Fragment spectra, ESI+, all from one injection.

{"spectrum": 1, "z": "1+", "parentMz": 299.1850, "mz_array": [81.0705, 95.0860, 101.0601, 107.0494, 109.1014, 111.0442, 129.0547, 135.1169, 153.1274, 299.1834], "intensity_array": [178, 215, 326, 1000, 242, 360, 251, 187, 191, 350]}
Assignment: Best ion formula, uncertain: C16H27O5+. This scan alone may not settle the call. Estimated probability 0.74. Observed at 4.4 min.
Annotated peaks: 299.1834 C16H27O5+ (precursor); 153.1274 C10H17O+; 135.1169 C10H15+; 129.0547 C6H9O3+; 111.0442 C6H7O2+; 109.1014 C8H13+; 107.0494 C7H7O+; 101.0601 C5H9O2+; 95.0860 C7H11+; 81.0705 C6H9+

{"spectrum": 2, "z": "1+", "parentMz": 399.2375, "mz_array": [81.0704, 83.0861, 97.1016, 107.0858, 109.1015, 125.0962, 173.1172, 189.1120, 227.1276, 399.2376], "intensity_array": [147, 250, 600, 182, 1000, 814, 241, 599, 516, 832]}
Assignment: C21H35O7+; most likely C21H34O7 as [M+H]+. No structure assigned. Estimated probability 0.73. Observed at 4.4 min.
Annotated peaks: 399.2376 C21H35O7+ (precursor); 227.1276 C12H19O4+; 189.1120 C9H17O4+; 173.1172 C9H17O3+; 109.1015 C8H13+; 107.0858 C8H11+; 97.1016 C7H13+; 83.0861 C6H11+; 81.0704 C6H9+

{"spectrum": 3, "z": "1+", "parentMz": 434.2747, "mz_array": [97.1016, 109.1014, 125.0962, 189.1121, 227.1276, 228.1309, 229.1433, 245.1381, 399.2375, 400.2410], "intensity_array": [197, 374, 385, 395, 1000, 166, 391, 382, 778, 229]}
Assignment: C21H40NO8+; most likely C21H36O8 as [M+NH4]+. No structure assigned. Estimated probability 0.99. Observed at 4.4 min.
Annotated peaks: 399.2375 C21H35O7+ loss of H2O + NH3; 245.1381 C12H21O5+; 229.1433 C12H21O4+; 227.1276 C12H19O4+; 189.1121 C9H17O4+; 109.1014 C8H13+; 97.1016 C7H13+

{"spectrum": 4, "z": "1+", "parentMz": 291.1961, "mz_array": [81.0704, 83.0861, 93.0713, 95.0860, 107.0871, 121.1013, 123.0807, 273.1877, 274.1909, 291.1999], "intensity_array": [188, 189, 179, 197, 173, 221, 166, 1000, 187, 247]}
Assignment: Best ion formula, uncertain: C18H27O3+. This scan alone may not settle the call. Estimated probability 0.82. Observed at 4.4 min.
Annotated peaks: 95.0860 C7H11+; 83.0861 C6H11+; 81.0704 C6H9+

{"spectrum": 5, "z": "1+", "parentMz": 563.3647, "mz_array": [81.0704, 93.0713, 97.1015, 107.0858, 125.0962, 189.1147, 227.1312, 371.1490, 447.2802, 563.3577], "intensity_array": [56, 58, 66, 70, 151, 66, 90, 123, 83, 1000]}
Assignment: Fragments with one fitting formula: 107.0858 C8H11+, 97.1015 C7H13+, 81.0704 C6H9+. Observed at 4.4 min.

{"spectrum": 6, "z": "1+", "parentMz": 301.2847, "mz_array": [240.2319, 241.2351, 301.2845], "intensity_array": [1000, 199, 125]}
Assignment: [M+H]+ of C17H36N2O2; probably lauramidopropyl dimethylamine oxide, CCCCCCCCCCCC(=O)NCCC[N+](C)(C)[O-] or a near isomer. Likely class: Fatty Acyls. Estimated probability 0.76. Observed at 4.4 min.
Candidates for C17H36N2O2 [M+H]+, with the chance of each: lauramidopropyl dimethylamine oxide, CCCCCCCCCCCC(=O)NCCC[N+](C)(C)[O-] 76%; something else 24%
Annotated peaks: 301.2845 C17H37N2O2+ (precursor); 240.2319 C15H30NO+ loss of C2H7NO

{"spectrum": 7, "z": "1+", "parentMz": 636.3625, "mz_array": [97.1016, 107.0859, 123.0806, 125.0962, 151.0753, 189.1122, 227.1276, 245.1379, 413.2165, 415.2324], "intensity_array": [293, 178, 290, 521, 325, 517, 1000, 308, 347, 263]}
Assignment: Fragments with one fitting formula: 107.0859 C8H11+, 97.1016 C7H13+. Observed at 4.4 min.

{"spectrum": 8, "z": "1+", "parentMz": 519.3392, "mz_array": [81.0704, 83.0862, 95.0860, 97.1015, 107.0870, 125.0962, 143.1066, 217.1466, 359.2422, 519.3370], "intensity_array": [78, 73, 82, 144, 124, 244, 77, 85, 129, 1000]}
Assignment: Fragments with one fitting formula: 143.1066 C8H15O2+, 97.1015 C7H13+, 95.0860 C7H11+, 83.0862 C6H11+, 81.0704 C6H9+. Observed at 4.5 min.

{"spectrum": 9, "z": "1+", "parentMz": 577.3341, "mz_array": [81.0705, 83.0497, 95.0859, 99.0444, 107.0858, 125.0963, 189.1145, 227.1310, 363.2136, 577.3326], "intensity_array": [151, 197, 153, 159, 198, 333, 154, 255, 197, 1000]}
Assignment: Fragments with one fitting formula: 107.0858 C8H11+, 99.0444 C5H7O2+, 95.0859 C7H11+, 83.0497 C5H7O+, 81.0705 C6H9+. Observed at 4.5 min.

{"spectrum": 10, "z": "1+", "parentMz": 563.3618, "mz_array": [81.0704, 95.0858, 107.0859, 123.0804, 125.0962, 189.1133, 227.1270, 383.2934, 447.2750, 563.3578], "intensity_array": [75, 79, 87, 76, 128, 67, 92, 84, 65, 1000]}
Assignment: Fragments with one fitting formula: 107.0859 C8H11+, 95.0858 C7H11+, 81.0704 C6H9+. Observed at 4.5 min.

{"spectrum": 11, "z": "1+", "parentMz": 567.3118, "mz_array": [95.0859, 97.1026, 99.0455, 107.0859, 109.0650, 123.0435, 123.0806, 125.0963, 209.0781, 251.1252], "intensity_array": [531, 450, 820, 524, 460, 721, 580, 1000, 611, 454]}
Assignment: Fragments with one fitting formula: 109.0650 C7H9O+, 107.0859 C8H11+, 95.0859 C7H11+. Observed at 4.6 min.

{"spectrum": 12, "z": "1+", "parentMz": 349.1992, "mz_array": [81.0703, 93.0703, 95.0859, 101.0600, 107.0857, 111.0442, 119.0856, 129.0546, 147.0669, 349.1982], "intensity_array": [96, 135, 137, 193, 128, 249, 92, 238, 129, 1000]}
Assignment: Best ion formula, uncertain: C18H30NaO5+. This scan alone may not settle the call. Estimated probability 0.68. Observed at 4.6 min.
Annotated peaks: 349.1982 C18H30NaO5+ (precursor); 129.0546 C6H9O3+; 119.0856 C9H11+; 111.0442 C6H7O2+; 107.0857 C8H11+; 101.0600 C5H9O2+; 95.0859 C7H11+; 93.0703 C7H9+; 81.0703 C6H9+

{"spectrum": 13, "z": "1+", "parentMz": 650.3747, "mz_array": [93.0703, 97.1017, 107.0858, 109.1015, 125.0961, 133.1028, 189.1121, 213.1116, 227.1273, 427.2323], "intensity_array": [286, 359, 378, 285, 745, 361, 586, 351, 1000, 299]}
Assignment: Best ion formula, uncertain: C31H56NO13+. This scan alone may not settle the call. Estimated probability 0.78. Observed at 4.6 min.
Annotated peaks: 427.2323 C22H35O8+; 227.1273 C12H19O4+; 213.1116 C11H17O4+; 189.1121 C9H17O4+; 109.1015 C8H13+; 107.0858 C8H11+; 97.1017 C7H13+; 93.0703 C7H9+

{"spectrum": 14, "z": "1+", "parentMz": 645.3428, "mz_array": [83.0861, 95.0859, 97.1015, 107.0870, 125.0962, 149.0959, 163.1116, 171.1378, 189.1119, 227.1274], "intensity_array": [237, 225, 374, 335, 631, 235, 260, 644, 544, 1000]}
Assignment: Formula candidates: C39H49O8+ (score 0.37, explains 87%). Fragments with one fitting formula: 171.1378 C10H19O2+, 163.1116 C11H15O+, 149.0959 C10H13O+, 97.1015 C7H13+, 95.0859 C7H11+, 83.0861 C6H11+. Observed at 4.6 min.

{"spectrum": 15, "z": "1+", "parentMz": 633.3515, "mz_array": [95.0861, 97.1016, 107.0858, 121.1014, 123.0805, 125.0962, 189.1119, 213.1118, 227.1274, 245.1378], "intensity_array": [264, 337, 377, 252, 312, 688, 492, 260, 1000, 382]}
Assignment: Fragments with one fitting formula: 107.0858 C8H11+, 97.1016 C7H13+, 95.0861 C7H11+. Observed at 4.7 min.

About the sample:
Source given for the study: environmental samples
Acquired on: Q Exactive
Material: surface swab
Extract: 50% ethanol swab
Setting: roommates apartment
Data set: MS Human Habitat Group 4
